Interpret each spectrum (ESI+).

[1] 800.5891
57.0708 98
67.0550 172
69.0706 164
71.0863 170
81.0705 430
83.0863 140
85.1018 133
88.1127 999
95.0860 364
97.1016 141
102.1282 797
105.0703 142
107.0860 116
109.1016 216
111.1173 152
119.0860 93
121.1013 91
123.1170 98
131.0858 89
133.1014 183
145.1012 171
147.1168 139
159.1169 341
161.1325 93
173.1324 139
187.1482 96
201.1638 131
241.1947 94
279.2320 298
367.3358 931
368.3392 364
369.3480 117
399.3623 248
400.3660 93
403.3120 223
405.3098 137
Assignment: Low-mass fragments fit 133.1014 C10H13+, 131.0858 C10H11+, 123.1170 C9H15+, 119.0860 C9H11+, 111.1173 C8H15+, 109.1016 C8H13+, 107.0860 C8H11+, 105.0703 C8H9+, 102.1282 C6H16N+, 97.1016 C7H13+, 95.0860 C7H11+, 88.1127 C5H14N+, 85.1018 C6H13+, 83.0863 C6H11+, 81.0705 C6H9+, 71.0863 C5H11+, 69.0706 C5H9+, 67.0550 C5H7+, 57.0708 C4H9+. No confident formula. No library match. tR 722 s.

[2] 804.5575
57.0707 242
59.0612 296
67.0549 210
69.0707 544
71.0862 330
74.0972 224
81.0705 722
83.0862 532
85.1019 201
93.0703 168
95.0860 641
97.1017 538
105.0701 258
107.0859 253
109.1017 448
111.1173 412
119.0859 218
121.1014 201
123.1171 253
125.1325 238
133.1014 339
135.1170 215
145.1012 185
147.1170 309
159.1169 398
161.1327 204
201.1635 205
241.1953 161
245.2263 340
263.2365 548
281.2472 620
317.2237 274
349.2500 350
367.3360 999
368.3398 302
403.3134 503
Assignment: Low-mass fragments fit 133.1014 C10H13+, 125.1325 C9H17+, 123.1171 C9H15+, 121.1014 C9H13+, 119.0859 C9H11+, 111.1173 C8H15+, 109.1017 C8H13+, 107.0859 C8H11+, 105.0701 C8H9+, 97.1017 C7H13+, 95.0860 C7H11+, 93.0703 C7H9+, 85.1019 C6H13+, 83.0862 C6H11+, 81.0705 C6H9+, 74.0972 C4H12N+, 71.0862 C5H11+, 69.0707 C5H9+, 67.0549 C5H7+, 59.0612 C2H7N2+, 57.0707 C4H9+. No confident formula. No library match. tR 725 s.

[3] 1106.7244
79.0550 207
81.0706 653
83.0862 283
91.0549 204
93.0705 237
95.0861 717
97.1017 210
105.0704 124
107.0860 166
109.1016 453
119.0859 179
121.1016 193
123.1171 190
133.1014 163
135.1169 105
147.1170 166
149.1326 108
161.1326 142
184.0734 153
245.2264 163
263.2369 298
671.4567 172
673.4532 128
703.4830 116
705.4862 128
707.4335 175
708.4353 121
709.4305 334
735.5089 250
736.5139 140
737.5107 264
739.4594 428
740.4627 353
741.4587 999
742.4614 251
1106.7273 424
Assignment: Low-mass fragments fit 133.1014 C10H13+, 123.1171 C9H15+, 121.1016 C9H13+, 119.0859 C9H11+, 109.1016 C8H13+, 107.0860 C8H11+, 105.0704 C8H9+, 97.1017 C7H13+, 95.0861 C7H11+, 93.0705 C7H9+, 91.0549 C7H7+, 83.0862 C6H11+, 81.0706 C6H9+, 79.0550 C6H7+. No confident formula. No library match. tR 724 s.

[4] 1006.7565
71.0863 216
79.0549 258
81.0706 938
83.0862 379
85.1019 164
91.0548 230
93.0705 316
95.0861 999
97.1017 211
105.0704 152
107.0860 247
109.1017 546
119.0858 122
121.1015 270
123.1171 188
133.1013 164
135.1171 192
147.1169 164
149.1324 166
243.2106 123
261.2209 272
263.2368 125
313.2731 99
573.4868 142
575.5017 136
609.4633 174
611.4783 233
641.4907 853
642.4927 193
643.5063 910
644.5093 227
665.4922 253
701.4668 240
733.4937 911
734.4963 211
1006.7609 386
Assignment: Low-mass fragments fit 135.1171 C10H15+, 123.1171 C9H15+, 121.1015 C9H13+, 119.0858 C9H11+, 109.1017 C8H13+, 107.0860 C8H11+, 105.0704 C8H9+, 97.1017 C7H13+, 95.0861 C7H11+, 93.0705 C7H9+, 91.0548 C7H7+, 85.1019 C6H13+, 83.0862 C6H11+, 81.0706 C6H9+, 79.0549 C6H7+, 71.0863 C5H11+. No confident formula. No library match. tR 723 s.

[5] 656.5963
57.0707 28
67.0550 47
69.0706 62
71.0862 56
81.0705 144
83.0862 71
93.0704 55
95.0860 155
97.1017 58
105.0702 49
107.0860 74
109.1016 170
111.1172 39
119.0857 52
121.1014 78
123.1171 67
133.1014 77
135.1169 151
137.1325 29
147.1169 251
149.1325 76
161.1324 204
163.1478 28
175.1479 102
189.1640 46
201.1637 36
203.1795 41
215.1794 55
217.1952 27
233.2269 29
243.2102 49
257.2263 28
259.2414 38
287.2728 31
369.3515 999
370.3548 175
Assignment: Candidate ion formulas, none certain: C43H78NO3+, score 0.76. Assuming C43H78NO3+: fragments: 369.3515 C27H45+, 243.2102 C18H27+, 215.1794 C16H23+, 203.1795 C15H23+, 189.1640 C14H21+, 175.1479 C13H19+, 161.1324 C12H17+, 149.1325 C11H17+, 147.1169 C11H15+, 135.1169 C10H15+, 133.1014 C10H13+, 123.1171 C9H15+, 121.1014 C9H13+, 119.0857 C9H11+, 109.1016 C8H13+, 107.0860 C8H11+, 105.0702 C8H9+, 97.1017 C7H13+, 95.0860 C7H11+, 93.0704 C7H9+, 83.0862 C6H11+, 81.0705 C6H9+, 71.0862 C5H11+, 69.0706 C5H9+, 67.0550 C5H7+. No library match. tR 725 s.

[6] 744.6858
59.0613 32
67.0551 42 C5H7+
69.0708 85 C5H9+
71.0865 37
79.0551 30
81.0706 173 C6H9+
83.0865 112 C6H11+
85.1019 39
93.0707 44 C7H9+
95.0861 164 C7H11+
97.1021 39
105.0705 36
107.0860 31
109.1016 158 C8H13+
119.0866 71 C9H11+
121.1014 65 C9H13+
123.1172 33
133.1017 38
135.1177 117 C10H15+
145.1013 33
147.1167 173 C11H15+
149.1332 35
159.1172 81 C12H15+
161.1325 170 C12H17+
175.1487 43 C13H19+
189.1648 40
233.2271 36
331.2830 32
367.3362 175 C27H43+
368.3387 29
369.3517 999 C27H45+
370.3553 260
385.3466 28
399.3646 110 C28H47O+
403.3151 31
744.6849 95 C48H90NO4+ (precursor)
Assignment: Tentative composition C48H90NO4+. Confidence 0.59. tR 721 s.
Candidates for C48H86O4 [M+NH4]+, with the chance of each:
  CCCCCCCCCCCCCCCCCC(=O)OC(CO)COC1CCC2(C)C(=CCC3C2CCC2(C)C(C(C)CCCC(C)C)CCC32)C1, p=0.41
  not listed, p=0.59

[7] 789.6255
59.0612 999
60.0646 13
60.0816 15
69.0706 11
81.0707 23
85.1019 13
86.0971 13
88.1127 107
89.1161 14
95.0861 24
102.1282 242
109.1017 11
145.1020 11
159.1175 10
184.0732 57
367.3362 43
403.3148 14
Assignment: Low-mass fragments fit 102.1282 C6H16N+, 88.1127 C5H14N+, 59.0612 C2H7N2+. No confident formula. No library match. tR 724 s.

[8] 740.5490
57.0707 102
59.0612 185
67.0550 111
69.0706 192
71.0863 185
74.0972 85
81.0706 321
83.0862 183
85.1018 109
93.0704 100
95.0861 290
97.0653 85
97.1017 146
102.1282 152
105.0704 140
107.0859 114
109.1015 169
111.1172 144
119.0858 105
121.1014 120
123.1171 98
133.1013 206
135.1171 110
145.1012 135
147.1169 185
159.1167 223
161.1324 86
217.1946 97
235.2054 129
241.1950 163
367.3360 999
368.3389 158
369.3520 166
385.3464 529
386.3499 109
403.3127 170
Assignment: Low-mass fragments fit 135.1171 C10H15+, 123.1171 C9H15+, 121.1014 C9H13+, 119.0858 C9H11+, 111.1172 C8H15+, 109.1015 C8H13+, 107.0859 C8H11+, 105.0704 C8H9+, 102.1282 C6H16N+, 97.1017 C7H13+, 95.0861 C7H11+, 93.0704 C7H9+, 85.1018 C6H13+, 83.0862 C6H11+, 81.0706 C6H9+, 74.0972 C4H12N+, 71.0863 C5H11+, 69.0706 C5H9+, 67.0550 C5H7+, 59.0612 C2H7N2+, 57.0707 C4H9+. No confident formula. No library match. tR 722 s.

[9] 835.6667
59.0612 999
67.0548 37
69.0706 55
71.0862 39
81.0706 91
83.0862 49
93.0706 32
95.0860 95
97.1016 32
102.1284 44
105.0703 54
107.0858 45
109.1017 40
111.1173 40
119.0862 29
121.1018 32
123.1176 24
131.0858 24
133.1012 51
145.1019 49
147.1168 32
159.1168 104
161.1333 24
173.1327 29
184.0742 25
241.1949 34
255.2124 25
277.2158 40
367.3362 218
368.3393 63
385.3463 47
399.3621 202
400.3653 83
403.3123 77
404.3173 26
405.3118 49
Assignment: Low-mass fragments fit 105.0703 C8H9+, 95.0860 C7H11+, 81.0706 C6H9+, 69.0706 C5H9+, 59.0612 C2H7N2+. No confident formula. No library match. tR 722 s.

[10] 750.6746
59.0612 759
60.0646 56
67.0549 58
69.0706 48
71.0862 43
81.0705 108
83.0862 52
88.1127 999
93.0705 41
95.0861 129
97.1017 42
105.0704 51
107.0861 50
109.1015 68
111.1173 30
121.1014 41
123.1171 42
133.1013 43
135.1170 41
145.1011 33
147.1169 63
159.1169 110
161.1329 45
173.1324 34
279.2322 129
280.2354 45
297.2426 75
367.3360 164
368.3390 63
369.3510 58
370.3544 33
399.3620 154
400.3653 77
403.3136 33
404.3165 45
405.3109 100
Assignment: Low-mass fragments fit 109.1015 C8H13+, 107.0861 C8H11+, 105.0704 C8H9+, 95.0861 C7H11+, 88.1127 C5H14N+, 83.0862 C6H11+, 81.0705 C6H9+, 67.0549 C5H7+, 59.0612 C2H7N2+. No confident formula. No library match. tR 724 s.

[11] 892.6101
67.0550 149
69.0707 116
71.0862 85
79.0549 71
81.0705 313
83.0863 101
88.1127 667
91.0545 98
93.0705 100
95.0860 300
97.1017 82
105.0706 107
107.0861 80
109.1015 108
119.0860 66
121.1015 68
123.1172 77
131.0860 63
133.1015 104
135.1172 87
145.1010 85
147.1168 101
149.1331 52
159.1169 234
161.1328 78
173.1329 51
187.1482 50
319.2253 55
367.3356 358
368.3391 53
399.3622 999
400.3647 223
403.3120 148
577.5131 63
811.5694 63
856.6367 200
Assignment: Losses from the precursor: HCl to 856.6367. Low-mass fragments fit 149.1331 C11H17+, 135.1172 C10H15+, 133.1015 C10H13+, 131.0860 C10H11+, 123.1172 C9H15+, 121.1015 C9H13+, 119.0860 C9H11+, 109.1015 C8H13+, 107.0861 C8H11+, 105.0706 C8H9+, 97.1017 C7H13+, 95.0860 C7H11+, 93.0705 C7H9+, 91.0545 C7H7+, 88.1127 C5H14N+, 83.0863 C6H11+, 81.0705 C6H9+, 79.0549 C6H7+, 71.0862 C5H11+, 69.0707 C5H9+, 67.0550 C5H7+. No confident formula. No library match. tR 723 s.

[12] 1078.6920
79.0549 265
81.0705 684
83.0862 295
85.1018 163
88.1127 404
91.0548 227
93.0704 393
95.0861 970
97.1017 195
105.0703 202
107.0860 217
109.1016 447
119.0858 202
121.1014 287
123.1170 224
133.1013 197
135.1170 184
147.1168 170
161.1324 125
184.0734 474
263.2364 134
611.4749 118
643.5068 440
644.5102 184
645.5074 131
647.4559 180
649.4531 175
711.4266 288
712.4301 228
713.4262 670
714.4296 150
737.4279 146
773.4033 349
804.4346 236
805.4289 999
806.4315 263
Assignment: Low-mass fragments fit 123.1170 C9H15+, 121.1014 C9H13+, 119.0858 C9H11+, 109.1016 C8H13+, 107.0860 C8H11+, 105.0703 C8H9+, 97.1017 C7H13+, 95.0861 C7H11+, 93.0704 C7H9+, 91.0548 C7H7+, 88.1127 C5H14N+, 85.1018 C6H13+, 83.0862 C6H11+, 81.0705 C6H9+, 79.0549 C6H7+. No confident formula. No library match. tR 722 s.

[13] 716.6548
57.0707 46 C4H9+
67.0549 55 C5H7+
69.0706 83 C5H9+
71.0863 63 C5H11+
79.0549 35
81.0705 166 C6H9+
83.0862 112 C6H11+
85.1018 32
93.0704 67 C7H9+
95.0860 193 C7H11+
97.1017 64 C7H13+
105.0702 61 C8H9+
107.0858 82 C8H11+
109.1015 208 C8H13+
111.1172 40 C8H15+
119.0858 59 C9H11+
121.1015 88 C9H13+
123.1171 70 C9H15+
133.1013 75 C10H13+
135.1169 182 C10H15+
147.1169 283 C11H15+
149.1325 92 C11H17+
161.1324 208 C12H17+
163.1478 35
175.1481 104 C13H19+
189.1639 53 C14H21+
201.1640 35
203.1795 48 C15H23+
215.1792 55 C16H23+
229.1949 31
233.2267 34
243.2114 53 C18H27+
259.2421 37
313.2729 54 C19H37O3+
369.3515 999 C27H45+
370.3547 167
Assignment: [M+NH4]+ of C46H82O4; a weak lead is CCCCCCCCCCCCCCCC(=O)OC(CO)COC1CCC2(C)C(=CCC3C2CCC2(C)C(C(C)CCCC(C)C)CCC32)C1 or something close to it. Likely class: Steroids and steroid derivatives. Confidence 0.51. tR 721 s.
Candidates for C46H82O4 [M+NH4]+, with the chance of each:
  CCCCCCCCCCCCCCCC(=O)OC(CO)COC1CCC2(C)C(=CCC3C2CCC2(C)C(C(C)CCCC(C)C)CCC32)C1, p=0.36
  CCCCCCCCCCCCCCCC(=O)OCC(O)COC1CCC2(C)C(=CCC3C2CCC2(C)C(C(C)CCCC(C)C)CCC32)C1 (in silico), p=0.03
  not listed, p=0.61

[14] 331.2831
55.0550 305 C4H7+
57.0707 342 C4H9+
67.0551 374 C5H7+
69.0707 999 C5H9+
71.0500 129 C4H7O+
71.0863 461 C5H11+
79.0549 143 C6H7+
81.0706 752 C6H9+
83.0862 825 C6H11+
85.1018 185 C6H13+
91.0548 169 C7H7+
91.9360 121
93.0705 182 C7H9+
95.0861 762 C7H11+
97.1017 574 C7H13+
107.0860 205 C8H11+
109.1016 480 C8H13+
111.1171 260 C8H15+
119.0856 198 C9H11+
121.1016 192 C9H13+
123.1169 219 C9H15+
125.1330 115 C9H17+
133.1011 224 C10H13+ (loss of C9H26O4)
135.1173 124 C10H15+ (loss of C9H24O4)
147.1169 217 C11H15+ (loss of C8H24O4)
149.1332 124 C11H17+ (loss of C8H22O4)
151.1121 124 C10H15O+ (loss of C9H24O3)
155.1433 134 C10H19O+ (loss of C9H20O3)
161.1323 153 C12H17+ (loss of C7H22O4)
165.1272 116 C11H17O+ (loss of C8H22O3)
175.1483 150 C13H19+ (loss of C6H20O4)
245.2260 286 C18H29+ (loss of CH10O4)
263.2378 312 C18H31O+ (loss of CH8O3)
281.2479 124 C18H33O2+ (loss of CH6O2)
299.2576 257 C18H35O3+ (loss of CH4O)
313.2736 358 C19H37O3+ (loss of H2O)
Assignment: [M+H]+ of C19H38O4; a weak lead is methyl 10,18-dihydroxyoctadecanoate, COC(=O)CCCCCCCCC(O)CCCCCCCCO or something close to it. Likely class: Fatty Acyls. Confidence 0.51. tR 723 s.
Candidates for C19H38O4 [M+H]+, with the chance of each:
  methyl 9,18-dihydroxyoctadecanoate, COC(=O)CCCCCCCC(O)CCCCCCCCCO, p=0.18
  methyl 10,18-dihydroxyoctadecanoate, COC(=O)CCCCCCCCC(O)CCCCCCCCO, p=0.16
  methyl 9,10-dihydroxyoctadecanoate, CCCCCCCCC(O)C(O)CCCCCCCC(=O)OC, p=0.04
  not listed, p=0.62

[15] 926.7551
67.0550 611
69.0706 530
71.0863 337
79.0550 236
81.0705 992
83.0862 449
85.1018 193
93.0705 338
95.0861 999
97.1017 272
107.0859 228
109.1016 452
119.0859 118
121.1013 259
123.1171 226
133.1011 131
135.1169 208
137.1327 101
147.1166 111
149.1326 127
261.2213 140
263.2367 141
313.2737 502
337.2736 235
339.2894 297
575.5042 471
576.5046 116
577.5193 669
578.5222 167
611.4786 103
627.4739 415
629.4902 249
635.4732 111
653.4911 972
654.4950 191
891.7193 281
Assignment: Losses from the precursor: H2O + NH3 to 891.7193. Low-mass fragments fit 137.1327 C10H17+, 123.1171 C9H15+, 119.0859 C9H11+, 109.1016 C8H13+, 107.0859 C8H11+, 97.1017 C7H13+, 95.0861 C7H11+, 93.0705 C7H9+, 85.1018 C6H13+, 83.0862 C6H11+, 81.0705 C6H9+, 79.0550 C6H7+, 71.0863 C5H11+, 69.0706 C5H9+, 67.0550 C5H7+. No confident formula. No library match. tR 721 s.

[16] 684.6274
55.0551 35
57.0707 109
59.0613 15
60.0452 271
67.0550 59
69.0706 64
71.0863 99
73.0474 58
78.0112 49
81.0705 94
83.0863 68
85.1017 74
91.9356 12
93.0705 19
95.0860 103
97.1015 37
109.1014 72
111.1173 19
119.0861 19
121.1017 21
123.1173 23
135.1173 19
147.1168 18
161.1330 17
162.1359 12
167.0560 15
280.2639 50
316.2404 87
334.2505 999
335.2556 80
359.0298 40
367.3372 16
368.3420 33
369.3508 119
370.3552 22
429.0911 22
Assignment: Candidate ion formulas, none certain: C45H82NO3+, score 0.71. Assuming C45H82NO3+: fragment formulas: 369.3508 C27H45+, 280.2639 C18H34NO+, 109.1014 C8H13+, 95.0860 C7H11+, 85.1017 C6H13+, 83.0863 C6H11+, 81.0705 C6H9+, 71.0863 C5H11+, 69.0706 C5H9+, 67.0550 C5H7+, 57.0707 C4H9+. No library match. tR 726 s.

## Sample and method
Organism or sample type: Homo sapiens
This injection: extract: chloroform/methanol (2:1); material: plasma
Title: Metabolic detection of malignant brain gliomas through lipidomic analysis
